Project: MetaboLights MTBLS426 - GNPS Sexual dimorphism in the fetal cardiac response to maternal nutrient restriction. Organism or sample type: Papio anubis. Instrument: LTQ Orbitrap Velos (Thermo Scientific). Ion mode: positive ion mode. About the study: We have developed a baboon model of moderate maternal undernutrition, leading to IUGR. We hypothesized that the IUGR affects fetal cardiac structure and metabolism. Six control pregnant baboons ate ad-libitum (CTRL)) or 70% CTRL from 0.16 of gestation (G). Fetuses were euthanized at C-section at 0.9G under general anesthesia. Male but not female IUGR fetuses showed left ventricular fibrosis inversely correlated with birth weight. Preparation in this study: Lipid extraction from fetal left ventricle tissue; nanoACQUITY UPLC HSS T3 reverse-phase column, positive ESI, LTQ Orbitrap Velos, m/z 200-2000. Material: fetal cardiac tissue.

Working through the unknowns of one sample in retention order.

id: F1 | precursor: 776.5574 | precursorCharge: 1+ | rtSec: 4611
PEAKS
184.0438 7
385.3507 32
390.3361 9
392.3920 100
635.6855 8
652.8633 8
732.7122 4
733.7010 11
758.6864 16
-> Composition C45H79NO7P+; not identified further. A better scan would help confirm this.

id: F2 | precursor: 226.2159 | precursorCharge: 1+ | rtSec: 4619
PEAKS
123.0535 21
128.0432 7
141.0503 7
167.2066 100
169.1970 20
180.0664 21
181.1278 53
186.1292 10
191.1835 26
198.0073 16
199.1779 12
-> Ion formula probably C14H28NO+. A better scan would help confirm this. Much of the strong signal is not assigned to this ion.

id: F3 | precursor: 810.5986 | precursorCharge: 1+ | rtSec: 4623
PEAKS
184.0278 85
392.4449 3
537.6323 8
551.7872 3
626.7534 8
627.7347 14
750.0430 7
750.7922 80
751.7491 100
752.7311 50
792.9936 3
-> Composition C46H85NO8P+; not identified further. Much of the strong signal is not assigned to this ion.

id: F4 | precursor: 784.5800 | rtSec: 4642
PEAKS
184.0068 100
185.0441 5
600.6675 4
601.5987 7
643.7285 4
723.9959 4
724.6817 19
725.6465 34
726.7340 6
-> Ion formula probably C44H83NO8P+. A better scan would help confirm this.
Annotated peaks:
185.0441 = C8H9O5+

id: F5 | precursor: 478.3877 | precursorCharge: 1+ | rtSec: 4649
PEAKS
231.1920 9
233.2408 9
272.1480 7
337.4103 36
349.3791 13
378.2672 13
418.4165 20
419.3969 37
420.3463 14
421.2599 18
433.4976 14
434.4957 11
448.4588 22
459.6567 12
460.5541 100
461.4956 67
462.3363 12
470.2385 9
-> Ion formula probably C29H52NO4+. Much of the strong signal is not assigned to this ion.

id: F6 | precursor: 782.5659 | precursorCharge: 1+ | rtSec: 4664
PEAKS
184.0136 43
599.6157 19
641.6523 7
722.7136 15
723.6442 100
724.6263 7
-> Ion formula probably C44H81NO8P+. Much of the strong signal is not assigned to this ion.

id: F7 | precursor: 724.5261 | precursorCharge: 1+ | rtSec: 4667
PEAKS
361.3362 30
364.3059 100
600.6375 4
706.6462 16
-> Composition C41H75NO7P+; not identified further. A better scan would help confirm this.

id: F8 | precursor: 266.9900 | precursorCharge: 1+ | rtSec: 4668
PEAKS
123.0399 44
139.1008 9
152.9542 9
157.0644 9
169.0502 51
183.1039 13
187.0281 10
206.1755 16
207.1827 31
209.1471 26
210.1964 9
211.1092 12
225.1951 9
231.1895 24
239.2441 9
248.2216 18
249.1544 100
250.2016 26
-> Reads as inorganic or metal-containing ion. A better scan would help confirm this.
